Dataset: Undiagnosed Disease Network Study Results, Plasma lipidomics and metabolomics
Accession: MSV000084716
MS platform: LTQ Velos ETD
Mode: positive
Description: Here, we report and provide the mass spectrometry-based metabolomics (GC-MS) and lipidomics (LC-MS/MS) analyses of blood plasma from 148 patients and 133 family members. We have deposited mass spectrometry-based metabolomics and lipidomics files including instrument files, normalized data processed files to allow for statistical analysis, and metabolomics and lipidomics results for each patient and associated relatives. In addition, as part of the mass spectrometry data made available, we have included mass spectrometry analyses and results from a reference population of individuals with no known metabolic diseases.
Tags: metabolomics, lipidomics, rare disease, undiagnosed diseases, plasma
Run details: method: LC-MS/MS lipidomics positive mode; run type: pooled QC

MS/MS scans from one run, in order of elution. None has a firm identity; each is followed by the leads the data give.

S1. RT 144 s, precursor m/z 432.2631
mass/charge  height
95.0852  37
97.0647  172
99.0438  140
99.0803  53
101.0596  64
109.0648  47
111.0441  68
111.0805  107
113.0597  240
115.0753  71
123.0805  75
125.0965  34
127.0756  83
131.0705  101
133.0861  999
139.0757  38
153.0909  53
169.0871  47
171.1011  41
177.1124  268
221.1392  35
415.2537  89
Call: By mass alone: 133.0861 C6H13O3+, 131.0705 C6H11O3+, 127.0756 C7H11O2+, 123.0805 C8H11O+, 115.0753 C6H11O2+, 113.0597 C6H9O2+, 111.0805 C7H11O+, 111.0441 C6H7O2+, 101.0596 C5H9O2+, 97.0647 C6H9O+.

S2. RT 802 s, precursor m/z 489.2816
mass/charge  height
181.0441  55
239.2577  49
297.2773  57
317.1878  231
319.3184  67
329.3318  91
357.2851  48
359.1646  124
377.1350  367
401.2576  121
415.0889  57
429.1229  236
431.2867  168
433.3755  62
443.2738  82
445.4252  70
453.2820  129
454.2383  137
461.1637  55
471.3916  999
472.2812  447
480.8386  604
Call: Tentative composition C26H42NaO7+.

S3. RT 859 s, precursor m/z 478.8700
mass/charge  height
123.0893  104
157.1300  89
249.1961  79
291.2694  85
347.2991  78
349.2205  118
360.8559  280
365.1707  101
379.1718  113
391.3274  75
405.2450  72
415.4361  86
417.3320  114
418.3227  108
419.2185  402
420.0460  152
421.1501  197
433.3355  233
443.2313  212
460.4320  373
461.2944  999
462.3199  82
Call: Reads as inorganic or metal-containing ion. This scan alone may not settle the call.
